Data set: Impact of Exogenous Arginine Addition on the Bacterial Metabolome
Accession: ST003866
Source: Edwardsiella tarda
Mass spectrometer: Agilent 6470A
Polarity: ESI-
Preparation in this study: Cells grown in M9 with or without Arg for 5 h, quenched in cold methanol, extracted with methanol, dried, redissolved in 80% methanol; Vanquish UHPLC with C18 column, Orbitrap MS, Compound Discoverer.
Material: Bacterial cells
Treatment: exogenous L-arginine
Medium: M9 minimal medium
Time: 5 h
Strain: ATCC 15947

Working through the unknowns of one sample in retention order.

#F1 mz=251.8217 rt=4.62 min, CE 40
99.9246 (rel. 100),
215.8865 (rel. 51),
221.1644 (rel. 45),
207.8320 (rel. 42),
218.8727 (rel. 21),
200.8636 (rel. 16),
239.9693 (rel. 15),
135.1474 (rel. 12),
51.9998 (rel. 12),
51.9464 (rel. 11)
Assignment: Likely inorganic or metal-containing ion. The spectrum may be mixed.

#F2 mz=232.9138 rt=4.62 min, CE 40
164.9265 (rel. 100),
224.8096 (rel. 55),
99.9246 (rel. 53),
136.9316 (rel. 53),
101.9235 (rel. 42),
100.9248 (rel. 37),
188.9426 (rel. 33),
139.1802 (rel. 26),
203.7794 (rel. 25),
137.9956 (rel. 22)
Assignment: Likely inorganic or metal-containing ion. The spectrum may be mixed.

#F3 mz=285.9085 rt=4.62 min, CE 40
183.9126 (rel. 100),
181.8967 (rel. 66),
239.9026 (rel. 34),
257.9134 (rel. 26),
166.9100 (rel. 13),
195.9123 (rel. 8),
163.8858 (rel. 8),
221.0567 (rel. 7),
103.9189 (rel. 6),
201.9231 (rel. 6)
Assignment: Likely inorganic or metal-containing ion.

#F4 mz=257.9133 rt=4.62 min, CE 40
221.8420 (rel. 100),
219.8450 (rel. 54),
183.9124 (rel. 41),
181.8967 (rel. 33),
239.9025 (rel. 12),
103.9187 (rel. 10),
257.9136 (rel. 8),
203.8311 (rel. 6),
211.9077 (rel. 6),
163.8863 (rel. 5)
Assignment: Likely inorganic or metal-containing ion. The spectrum may be mixed.

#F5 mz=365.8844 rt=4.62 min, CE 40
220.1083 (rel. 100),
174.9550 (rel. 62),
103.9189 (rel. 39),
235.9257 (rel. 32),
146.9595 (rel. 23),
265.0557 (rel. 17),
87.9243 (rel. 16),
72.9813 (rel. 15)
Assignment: Likely inorganic or metal-containing ion.

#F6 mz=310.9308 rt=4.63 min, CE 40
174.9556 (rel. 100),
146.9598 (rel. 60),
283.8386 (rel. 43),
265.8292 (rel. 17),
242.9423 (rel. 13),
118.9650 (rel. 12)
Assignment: Likely inorganic or metal-containing ion.

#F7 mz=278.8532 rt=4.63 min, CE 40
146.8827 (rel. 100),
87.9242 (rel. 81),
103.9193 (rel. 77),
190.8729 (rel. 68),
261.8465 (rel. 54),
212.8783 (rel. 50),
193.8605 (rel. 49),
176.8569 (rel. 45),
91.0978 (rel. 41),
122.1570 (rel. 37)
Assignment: Likely inorganic or metal-containing ion. The spectrum may be mixed.

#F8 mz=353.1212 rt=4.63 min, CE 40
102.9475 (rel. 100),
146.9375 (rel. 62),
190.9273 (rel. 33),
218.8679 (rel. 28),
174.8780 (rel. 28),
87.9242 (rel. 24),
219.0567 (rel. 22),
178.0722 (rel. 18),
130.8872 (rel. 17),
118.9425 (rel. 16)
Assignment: Likely iron adduct ion: FeC12H29N2O4S-. The spectrum may be mixed.

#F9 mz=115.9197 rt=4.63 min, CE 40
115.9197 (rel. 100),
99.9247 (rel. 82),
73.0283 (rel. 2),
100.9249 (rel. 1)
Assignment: Likely inorganic or metal-containing ion. This scan alone may not settle the call.

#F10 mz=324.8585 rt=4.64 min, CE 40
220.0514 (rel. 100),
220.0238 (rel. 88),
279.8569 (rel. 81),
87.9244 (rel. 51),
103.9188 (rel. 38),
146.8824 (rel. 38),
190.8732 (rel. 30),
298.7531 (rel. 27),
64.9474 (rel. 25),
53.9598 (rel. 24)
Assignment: Likely inorganic or metal-containing ion.

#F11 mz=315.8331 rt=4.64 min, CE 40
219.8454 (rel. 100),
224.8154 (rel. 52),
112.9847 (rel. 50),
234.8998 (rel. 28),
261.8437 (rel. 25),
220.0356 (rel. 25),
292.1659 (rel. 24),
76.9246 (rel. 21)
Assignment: Likely inorganic or metal-containing ion.

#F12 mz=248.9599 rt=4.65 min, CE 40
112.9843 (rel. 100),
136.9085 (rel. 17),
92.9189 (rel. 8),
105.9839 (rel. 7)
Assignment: Likely inorganic or metal-containing ion. This scan alone may not settle the call.

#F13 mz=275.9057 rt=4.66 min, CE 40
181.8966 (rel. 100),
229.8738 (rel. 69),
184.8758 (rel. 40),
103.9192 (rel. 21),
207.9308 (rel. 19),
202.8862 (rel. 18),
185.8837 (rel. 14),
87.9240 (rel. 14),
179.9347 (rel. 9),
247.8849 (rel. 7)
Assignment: Likely inorganic or metal-containing ion. The spectrum may be mixed.

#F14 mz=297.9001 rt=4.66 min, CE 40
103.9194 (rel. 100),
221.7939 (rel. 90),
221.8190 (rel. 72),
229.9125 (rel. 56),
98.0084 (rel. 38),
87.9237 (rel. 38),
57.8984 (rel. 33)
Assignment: Likely inorganic or metal-containing ion.

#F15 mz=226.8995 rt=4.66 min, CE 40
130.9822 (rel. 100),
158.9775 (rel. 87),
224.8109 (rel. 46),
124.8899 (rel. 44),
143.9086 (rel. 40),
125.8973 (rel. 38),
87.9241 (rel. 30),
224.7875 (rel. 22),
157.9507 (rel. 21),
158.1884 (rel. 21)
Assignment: Likely inorganic or metal-containing ion. The spectrum may be mixed.

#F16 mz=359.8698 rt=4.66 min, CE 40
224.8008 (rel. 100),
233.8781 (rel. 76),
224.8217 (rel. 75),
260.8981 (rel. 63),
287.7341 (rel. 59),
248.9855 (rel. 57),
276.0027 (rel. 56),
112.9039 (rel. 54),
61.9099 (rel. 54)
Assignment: Likely inorganic or metal-containing ion.

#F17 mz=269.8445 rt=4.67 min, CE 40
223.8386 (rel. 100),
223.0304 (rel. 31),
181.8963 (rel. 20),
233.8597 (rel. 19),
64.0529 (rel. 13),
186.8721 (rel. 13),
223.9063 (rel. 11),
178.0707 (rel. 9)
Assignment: Likely inorganic or metal-containing ion.

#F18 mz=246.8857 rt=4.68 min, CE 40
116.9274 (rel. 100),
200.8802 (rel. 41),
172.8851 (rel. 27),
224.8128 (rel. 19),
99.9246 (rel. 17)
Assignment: Likely inorganic or metal-containing ion.

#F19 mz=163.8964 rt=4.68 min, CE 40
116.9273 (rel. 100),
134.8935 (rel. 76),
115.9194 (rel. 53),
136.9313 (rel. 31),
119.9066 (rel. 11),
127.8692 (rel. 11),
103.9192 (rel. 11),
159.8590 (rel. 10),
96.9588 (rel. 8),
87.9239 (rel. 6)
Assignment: Likely inorganic or metal-containing ion.

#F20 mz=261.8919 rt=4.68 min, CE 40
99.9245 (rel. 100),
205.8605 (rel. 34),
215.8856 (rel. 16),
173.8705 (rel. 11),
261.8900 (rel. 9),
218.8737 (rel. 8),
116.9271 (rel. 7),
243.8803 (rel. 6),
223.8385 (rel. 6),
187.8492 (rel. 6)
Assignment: Likely inorganic or metal-containing ion. The spectrum may be mixed.

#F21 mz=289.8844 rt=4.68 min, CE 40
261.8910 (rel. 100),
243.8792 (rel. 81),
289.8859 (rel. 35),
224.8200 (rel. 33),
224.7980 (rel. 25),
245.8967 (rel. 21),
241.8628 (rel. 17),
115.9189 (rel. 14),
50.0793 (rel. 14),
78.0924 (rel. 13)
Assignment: Likely inorganic or metal-containing ion.

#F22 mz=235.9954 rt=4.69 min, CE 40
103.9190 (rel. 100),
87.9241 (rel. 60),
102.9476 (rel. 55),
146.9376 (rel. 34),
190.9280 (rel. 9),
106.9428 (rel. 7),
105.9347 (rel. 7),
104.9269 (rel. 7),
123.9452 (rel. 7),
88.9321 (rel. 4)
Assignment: Likely inorganic or metal-containing ion. The spectrum may be mixed.

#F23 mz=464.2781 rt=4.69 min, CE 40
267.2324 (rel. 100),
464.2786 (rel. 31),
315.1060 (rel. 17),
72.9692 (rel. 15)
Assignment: Probably LPE 17:1, C22H44NO7P, as [M-H]-.
Peak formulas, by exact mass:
  464.2786 C22H43NO7P- precursor
  267.2324 C17H31O2-

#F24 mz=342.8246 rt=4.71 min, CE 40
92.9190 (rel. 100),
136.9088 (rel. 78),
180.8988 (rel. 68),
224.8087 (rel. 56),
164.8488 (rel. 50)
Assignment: Likely inorganic or metal-containing ion.

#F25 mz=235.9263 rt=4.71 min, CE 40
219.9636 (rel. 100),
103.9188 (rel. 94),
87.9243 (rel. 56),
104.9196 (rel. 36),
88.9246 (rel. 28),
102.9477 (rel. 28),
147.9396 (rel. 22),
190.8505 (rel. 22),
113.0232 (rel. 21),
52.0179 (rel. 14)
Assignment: Likely inorganic or metal-containing ion.

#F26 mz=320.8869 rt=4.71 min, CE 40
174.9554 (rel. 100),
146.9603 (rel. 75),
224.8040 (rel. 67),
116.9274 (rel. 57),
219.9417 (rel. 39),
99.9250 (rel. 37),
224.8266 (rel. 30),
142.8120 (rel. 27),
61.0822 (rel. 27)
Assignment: Likely inorganic or metal-containing ion.

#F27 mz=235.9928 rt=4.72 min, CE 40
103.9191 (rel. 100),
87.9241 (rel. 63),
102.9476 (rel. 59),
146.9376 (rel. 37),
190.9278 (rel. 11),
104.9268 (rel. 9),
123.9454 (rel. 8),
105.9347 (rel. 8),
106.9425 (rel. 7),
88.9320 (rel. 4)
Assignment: Likely inorganic or metal-containing ion. The spectrum may be mixed.

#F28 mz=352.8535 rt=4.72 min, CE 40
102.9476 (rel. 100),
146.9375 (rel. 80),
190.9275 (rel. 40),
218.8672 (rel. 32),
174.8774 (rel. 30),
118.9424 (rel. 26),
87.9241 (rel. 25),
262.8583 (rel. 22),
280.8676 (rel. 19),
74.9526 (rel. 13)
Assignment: Likely inorganic or metal-containing ion.

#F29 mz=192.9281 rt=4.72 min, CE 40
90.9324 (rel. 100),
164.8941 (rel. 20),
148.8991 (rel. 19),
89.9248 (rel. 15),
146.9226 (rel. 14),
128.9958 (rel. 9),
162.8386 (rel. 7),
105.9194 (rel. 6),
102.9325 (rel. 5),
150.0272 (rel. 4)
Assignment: Likely inorganic or metal-containing ion.

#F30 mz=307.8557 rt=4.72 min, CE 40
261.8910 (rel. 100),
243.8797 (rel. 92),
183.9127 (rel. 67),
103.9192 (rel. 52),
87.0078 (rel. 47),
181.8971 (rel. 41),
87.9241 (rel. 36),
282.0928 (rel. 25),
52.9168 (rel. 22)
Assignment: Likely inorganic or metal-containing ion.

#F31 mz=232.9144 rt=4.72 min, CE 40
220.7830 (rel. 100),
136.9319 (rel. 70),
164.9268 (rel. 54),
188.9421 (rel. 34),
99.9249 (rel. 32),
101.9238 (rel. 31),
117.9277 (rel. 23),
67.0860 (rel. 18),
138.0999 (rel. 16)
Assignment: Likely inorganic or metal-containing ion. The spectrum may be mixed.

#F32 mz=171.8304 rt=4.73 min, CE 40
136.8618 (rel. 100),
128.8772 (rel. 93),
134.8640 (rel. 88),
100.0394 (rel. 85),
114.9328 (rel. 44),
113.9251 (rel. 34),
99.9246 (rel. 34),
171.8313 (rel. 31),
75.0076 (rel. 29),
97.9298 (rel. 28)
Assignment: Likely inorganic or metal-containing ion. The spectrum may be mixed.

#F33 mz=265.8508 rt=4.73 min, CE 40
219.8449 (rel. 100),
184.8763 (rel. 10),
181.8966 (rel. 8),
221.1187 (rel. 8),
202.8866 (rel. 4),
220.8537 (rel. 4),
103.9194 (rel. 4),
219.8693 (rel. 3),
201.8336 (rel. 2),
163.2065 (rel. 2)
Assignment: Likely inorganic or metal-containing ion.

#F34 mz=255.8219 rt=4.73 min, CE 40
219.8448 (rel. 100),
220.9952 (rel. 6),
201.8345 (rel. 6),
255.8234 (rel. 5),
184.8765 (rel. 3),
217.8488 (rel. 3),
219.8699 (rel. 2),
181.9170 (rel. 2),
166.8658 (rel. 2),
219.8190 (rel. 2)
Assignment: Likely inorganic or metal-containing ion.
